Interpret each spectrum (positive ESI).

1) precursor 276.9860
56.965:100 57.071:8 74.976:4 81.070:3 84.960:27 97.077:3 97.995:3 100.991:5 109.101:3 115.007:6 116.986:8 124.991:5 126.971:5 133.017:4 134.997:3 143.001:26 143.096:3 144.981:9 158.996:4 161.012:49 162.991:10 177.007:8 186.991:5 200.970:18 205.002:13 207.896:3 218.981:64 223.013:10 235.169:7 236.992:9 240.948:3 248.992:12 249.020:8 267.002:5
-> Reads as calcium adduct ion (CaC7H9O9+). (p = 0.80). RT = 5.4 min

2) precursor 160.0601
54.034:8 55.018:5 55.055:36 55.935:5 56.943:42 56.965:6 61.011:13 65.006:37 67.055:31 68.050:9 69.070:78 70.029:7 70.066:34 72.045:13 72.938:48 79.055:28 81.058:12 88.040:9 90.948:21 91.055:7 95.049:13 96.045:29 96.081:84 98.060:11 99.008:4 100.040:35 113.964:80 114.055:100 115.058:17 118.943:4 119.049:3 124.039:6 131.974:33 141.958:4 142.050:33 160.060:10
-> Ion C6H10NO4+, likely [M+H]+ of C6H9NO4; structure open. RT = 5.7 min

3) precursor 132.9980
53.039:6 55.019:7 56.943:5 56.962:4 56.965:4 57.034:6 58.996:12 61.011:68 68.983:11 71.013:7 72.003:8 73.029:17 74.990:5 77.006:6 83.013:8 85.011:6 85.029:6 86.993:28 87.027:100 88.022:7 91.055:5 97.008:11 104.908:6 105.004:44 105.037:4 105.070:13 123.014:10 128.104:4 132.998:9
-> Losses from the precursor: CO to 105.004, CH2O2 to 86.993, CH2O2 + H2O to 68.983. Small ions: 55.019 C3H3O+, 53.039 C4H5+. RT = 4.7 min

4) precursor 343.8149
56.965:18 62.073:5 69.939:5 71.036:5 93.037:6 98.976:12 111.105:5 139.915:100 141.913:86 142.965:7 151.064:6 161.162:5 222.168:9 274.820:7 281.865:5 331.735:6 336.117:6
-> Likely inorganic or metal-containing ion. (p = 0.80). RT = 3.7 min

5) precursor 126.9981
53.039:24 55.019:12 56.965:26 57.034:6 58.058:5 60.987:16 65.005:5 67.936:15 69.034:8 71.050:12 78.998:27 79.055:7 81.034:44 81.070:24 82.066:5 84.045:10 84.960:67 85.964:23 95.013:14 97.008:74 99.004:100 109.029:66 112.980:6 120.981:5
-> Losses from the precursor: CO to 99.004. RT = 5.4 min

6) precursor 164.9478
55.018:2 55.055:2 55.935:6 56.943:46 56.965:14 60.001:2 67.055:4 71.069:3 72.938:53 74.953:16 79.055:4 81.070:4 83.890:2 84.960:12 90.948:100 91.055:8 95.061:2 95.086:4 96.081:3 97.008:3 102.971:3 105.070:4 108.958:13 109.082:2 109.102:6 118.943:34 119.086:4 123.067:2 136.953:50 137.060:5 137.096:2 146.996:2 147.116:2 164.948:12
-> Likely inorganic or metal-containing ion. (p = 0.80). RT = 5.4 min

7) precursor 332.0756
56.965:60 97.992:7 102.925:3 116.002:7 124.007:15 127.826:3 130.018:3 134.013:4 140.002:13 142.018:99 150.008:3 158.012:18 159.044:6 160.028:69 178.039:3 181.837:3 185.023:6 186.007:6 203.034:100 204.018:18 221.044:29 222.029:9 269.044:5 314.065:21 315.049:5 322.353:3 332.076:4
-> Reads as calcium adduct ion (CaC10H21O8Na+). (p = 0.54). RT = 3.3 min

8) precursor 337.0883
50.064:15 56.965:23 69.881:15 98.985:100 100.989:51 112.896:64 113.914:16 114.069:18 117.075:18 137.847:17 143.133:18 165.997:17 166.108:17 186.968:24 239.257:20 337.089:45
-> Ion formula probably C14H18NaO8+. This ion alone may not settle the call. RT = 3.5 min

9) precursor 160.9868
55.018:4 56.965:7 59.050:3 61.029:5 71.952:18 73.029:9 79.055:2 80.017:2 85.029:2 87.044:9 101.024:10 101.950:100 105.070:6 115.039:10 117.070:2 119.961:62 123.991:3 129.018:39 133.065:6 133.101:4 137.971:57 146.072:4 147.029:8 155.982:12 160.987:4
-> Likely metal adduct ion. (p = 0.66). RT = 3.7 min

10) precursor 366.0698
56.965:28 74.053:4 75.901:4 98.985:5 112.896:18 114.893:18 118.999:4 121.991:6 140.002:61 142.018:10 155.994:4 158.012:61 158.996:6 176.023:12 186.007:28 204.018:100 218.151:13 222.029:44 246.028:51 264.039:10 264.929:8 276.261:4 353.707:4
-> Likely metal adduct ion. (p = 0.74). RT = 3.3 min

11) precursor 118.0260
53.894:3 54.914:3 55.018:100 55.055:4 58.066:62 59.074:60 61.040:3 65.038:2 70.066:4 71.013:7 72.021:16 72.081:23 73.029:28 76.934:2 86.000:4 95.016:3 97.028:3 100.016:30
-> Losses from the precursor: H2O to 100.016, CH2O2 to 72.021. Small ions: 73.029 C3H5O2+, 71.013 C3H3O2+, 55.018 C3H3O+. RT = 5.6 min

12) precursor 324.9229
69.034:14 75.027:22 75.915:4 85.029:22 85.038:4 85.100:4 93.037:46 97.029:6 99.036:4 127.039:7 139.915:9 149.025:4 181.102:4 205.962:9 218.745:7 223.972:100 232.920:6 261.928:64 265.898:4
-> Likely inorganic or metal-containing ion. (p = 0.80). RT = 3.3 min

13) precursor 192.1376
56.965:6 58.066:12[C3H8N+ loss of C9H10O] 60.081:3 60.987:3 68.983:6 78.997:3 79.055:6[C6H7+ loss of C6H11NO] 80.993:3 82.014:4 86.993:11 95.049:3 97.008:9 98.976:9 99.004:37 100.025:17 103.055:5[C8H7+ loss of C4H11NO] 105.004:11 105.070:100[C8H9+ loss of C4H9NO] 110.009:3 116.986:5 118.035:4 118.041:3 119.018:3 122.019:14 123.964:4 126.998:6 128.019:34 132.004:3 133.065:70[C9H9O+ loss of C3H9N] 146.030:6 150.014:16 158.996:4 177.007:3 192.138:60[precursor]
-> Ion C12H18NO+, likely [M+H]+ of C12H17NO; structure open. (p = 0.82). RT = 5.8 min

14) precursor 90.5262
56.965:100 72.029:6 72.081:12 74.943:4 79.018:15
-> No confident match or formula. RT = 3.8 min

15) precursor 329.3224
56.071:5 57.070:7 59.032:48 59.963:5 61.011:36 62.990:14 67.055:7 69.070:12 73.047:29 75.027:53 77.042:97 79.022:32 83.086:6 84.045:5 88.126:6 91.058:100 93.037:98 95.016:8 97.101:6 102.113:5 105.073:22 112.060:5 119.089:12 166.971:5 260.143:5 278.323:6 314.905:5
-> Small ions: 97.101 C7H13+, 84.045 C4H6NO+, 83.086 C6H11+, 69.070 C5H9+, 67.055 C5H7+, 57.070 C4H9+. RT = 5.5 min

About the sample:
Species: Arabidopsis thaliana
MS platform: Q Exactive
Genotype: wild type (Col)
Method: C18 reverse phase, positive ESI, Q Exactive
Time: 3 h after wounding
Treatment: wounding
Setting: ambient light
Material: leaves
Extract: methanol-water (1:1)
Study: Athaliana WT mutant 0-6h positive mode
MassIVE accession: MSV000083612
